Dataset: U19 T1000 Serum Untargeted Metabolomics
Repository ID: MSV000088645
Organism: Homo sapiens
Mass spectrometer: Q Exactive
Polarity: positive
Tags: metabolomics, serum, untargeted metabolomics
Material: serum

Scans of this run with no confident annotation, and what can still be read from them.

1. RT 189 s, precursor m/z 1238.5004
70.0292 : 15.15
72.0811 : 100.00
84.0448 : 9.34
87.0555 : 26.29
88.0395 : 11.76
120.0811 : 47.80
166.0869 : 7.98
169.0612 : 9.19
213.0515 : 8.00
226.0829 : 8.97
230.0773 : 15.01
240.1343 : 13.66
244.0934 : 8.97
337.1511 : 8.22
Fragments with one fitting formula: 169.0612 C7H9N2O3+, 166.0869 C9H12NO2+, 120.0811 C8H10N+, 88.0395 C3H6NO2+, 87.0555 C3H7N2O+, 84.0448 C4H6NO+, 72.0811 C4H10N+, 70.0292 C3H4NO+.

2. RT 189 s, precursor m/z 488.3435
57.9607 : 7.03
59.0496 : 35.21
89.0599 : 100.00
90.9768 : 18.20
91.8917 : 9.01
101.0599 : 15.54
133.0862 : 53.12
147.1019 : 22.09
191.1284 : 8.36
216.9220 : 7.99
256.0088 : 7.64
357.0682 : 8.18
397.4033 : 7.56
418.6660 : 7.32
Likely formula C22H46O10 ([M+NH4]+, ion C22H50NO10+). This scan alone may not settle the call. Confidence 0.92.
Possible structures for C22H46O10 [M+NH4]+ (probability): CCCOCCOCCOCCOCCOCCOCCOCCOCCOCCOC: 25%; COCCOCCOCCOCCOCCOCCOCCOCCOCCOC(C)C: 10%; other: 65%
Peak assignments: 191.1284: C9H19O4+; 147.1019: C7H15O3+; 133.0862: C6H13O3+; 101.0599: C5H9O2+; 89.0599: C4H9O2+; 59.0496: C3H7O+

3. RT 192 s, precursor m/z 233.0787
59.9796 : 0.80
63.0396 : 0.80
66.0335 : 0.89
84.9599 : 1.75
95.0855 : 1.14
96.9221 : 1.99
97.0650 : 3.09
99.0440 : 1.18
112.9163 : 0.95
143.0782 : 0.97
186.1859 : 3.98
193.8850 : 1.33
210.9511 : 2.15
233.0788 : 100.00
Ion formula C11H14NaO4+; adduct and structure open. This scan alone may not settle the call.

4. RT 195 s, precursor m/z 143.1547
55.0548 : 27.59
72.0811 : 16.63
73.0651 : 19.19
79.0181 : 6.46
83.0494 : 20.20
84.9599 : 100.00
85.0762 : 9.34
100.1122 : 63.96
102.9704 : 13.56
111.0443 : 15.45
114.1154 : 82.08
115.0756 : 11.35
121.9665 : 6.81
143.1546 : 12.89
Likely formula C8H18N2 ([M+H]+, ion C8H19N2+). Confidence 0.73.
Peak assignments: 143.1546: C8H19N2+ (precursor); 100.1122: C6H14N+; 85.0762: C4H9N2+; 72.0811: C4H10N+; 55.0548: C4H7+

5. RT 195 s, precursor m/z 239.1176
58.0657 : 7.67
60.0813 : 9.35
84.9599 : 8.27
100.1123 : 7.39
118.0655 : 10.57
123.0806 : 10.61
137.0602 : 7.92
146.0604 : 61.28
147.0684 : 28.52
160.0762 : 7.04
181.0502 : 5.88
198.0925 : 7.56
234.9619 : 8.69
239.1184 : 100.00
Ion formula probably C15H15N2O+. This scan alone may not settle the call. Confidence 0.84.
Peak assignments: 239.1184: C15H15N2O+ (precursor); 198.0925: C13H12NO+; 160.0762: C10H10NO+; 147.0684: C9H9NO+•; 146.0604: C9H8NO+; 123.0806: C8H11O+; 118.0655: C8H8N+; 58.0657: C3H8N+

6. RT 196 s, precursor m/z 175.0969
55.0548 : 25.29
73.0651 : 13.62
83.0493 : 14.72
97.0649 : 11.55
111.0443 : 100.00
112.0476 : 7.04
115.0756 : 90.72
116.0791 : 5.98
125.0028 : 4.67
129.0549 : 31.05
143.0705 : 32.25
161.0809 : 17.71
[M+H]+ of C8H14O4, probably Dimethyl adipate, COC(=O)CCCCC(=O)OC. Likely class: Fatty Acyls. Confidence 0.77.
Possible structures for C8H14O4 [M+H]+ (probability): Dimethyl adipate, COC(=O)CCCCC(=O)OC: 77%; other: 23%
Peak assignments: 161.0809: C7H13O4+; 143.0705: C7H11O3+; 129.0549: C6H9O3+; 115.0756: C6H11O2+ (piece *CCCCC(=O)OC); 111.0443: C6H7O2+; 97.0649: C6H9O+; 83.0493: C5H7O+; 73.0651: C4H9O+; 55.0548: C4H7+

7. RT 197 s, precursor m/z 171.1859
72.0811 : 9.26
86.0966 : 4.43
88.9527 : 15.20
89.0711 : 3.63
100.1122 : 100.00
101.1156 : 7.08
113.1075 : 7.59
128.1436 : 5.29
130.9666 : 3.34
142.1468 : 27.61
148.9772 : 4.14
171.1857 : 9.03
Likely formula C10H22N2 ([M+H]+, ion C10H23N2+). Confidence 0.89.
Possible structures for C10H22N2 [M+H]+ (probability): N,N,N',N'-tetraethylethene-1,2-diamine, CCN(C=CN(CC)CC)CC: 17%; other: 83%
Peak assignments: 171.1857: C10H23N2+ (precursor); 128.1436: C8H18N+; 113.1075: C6H13N2+; 100.1122: C6H14N+; 86.0966: C5H12N+; 72.0811: C4H10N+

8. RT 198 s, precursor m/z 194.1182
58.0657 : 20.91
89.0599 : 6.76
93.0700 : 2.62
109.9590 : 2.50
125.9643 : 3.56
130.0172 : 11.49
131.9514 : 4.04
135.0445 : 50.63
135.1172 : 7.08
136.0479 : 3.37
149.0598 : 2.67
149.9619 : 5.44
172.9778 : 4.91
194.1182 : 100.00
Ion formula probably C11H16NO2+. Confidence 0.62.
Possible structures (probability): (3-carboxyphenyl)methyl-trimethylazanium, C[N+](C)(C)Cc1cccc(C(=O)O)c1 as [M]+: 34%; (4-carboxyphenyl)methyl-trimethylazanium, C[N+](C)(C)Cc1ccc(C(=O)O)cc1 as [M]+: 12%; 1,3-Benzodioxolylbutanamine, CCC(N)Cc1ccc2c(c1)OCO2 as [M+H]+: 5%; other: 49%
Peak assignments: 194.1182: C11H16NO2+ (precursor); 149.0598: C9H9O2+; 135.1172: C10H15+; 135.0445: C8H7O2+; 93.0700: C7H9+; 58.0657: C3H8N+

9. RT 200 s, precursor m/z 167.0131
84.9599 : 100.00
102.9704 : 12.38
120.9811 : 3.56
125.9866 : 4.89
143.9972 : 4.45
Reads as inorganic or metal-containing ion. Confidence 0.80.

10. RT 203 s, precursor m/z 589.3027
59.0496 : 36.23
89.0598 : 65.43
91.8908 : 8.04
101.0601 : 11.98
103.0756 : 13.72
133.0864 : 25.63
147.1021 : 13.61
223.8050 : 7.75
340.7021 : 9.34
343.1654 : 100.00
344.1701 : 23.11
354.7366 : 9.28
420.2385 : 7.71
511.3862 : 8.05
[M+H]+ of C33H40N4O6; best candidate, uncertain: C=CC1=C(C)C(CC2=NC(=Cc3[nH]c(CC4NC(=O)C(C)=C4CC)c(C)c3CCC(=O)O)C(CCC(=O)O)=C2C)NC1=O. This scan alone may not settle the call. Confidence 0.60.
Possible structures for C33H40N4O6 [M+H]+ (probability): C=CC1=C(C)C(CC2=NC(=Cc3[nH]c(CC4NC(=O)C(C)=C4CC)c(C)c3CCC(=O)O)C(CCC(=O)O)=C2C)NC1=O: 60%; other: 40%
Peak assignments: 420.2385: C23H34NO6+; 343.1654: C19H23N2O4+; 147.1021: C7H15O3+; 103.0756: C5H11O2+; 101.0601: C5H9O2+; 59.0496: C3H7O+

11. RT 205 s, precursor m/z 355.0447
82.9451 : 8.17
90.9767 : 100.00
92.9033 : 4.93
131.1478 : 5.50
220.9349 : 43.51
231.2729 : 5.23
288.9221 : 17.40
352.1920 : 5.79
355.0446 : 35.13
Reads as inorganic or metal-containing ion. Confidence 0.80.

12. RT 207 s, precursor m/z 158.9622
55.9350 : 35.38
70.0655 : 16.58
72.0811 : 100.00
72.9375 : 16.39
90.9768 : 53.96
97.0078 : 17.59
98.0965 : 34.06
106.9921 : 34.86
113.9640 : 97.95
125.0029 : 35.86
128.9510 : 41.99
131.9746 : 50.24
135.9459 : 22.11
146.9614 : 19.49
Precursor loses CH2O to 128.9510.

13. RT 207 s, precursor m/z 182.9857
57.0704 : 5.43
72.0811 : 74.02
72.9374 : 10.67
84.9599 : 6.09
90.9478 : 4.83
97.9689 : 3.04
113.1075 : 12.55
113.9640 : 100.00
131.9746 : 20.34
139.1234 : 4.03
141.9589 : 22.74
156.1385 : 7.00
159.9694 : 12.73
Reads as iron adduct ion (FeC5H7N2O2+). Confidence 0.82.

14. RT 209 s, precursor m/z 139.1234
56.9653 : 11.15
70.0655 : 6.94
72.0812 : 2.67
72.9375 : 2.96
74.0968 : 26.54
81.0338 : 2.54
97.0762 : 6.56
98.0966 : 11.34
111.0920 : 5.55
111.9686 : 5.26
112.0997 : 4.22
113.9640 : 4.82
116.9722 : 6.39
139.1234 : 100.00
Ion formula probably C8H15N2+. This spectrum alone may not be enough to confirm it. Confidence 0.73.
Peak assignments: 139.1234: C8H15N2+ (precursor); 111.0920: C6H11N2+; 98.0966: C6H12N+; 97.0762: C5H9N2+; 74.0968: C4H12N+; 72.0812: C4H10N+; 70.0655: C4H8N+

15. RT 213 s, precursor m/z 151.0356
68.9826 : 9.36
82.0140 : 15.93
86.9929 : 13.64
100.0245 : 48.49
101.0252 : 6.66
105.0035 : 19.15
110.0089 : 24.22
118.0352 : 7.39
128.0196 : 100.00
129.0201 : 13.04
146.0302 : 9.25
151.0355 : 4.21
Reads as magnesium adduct ion (MgC5H7N2O2+). Confidence 0.79.
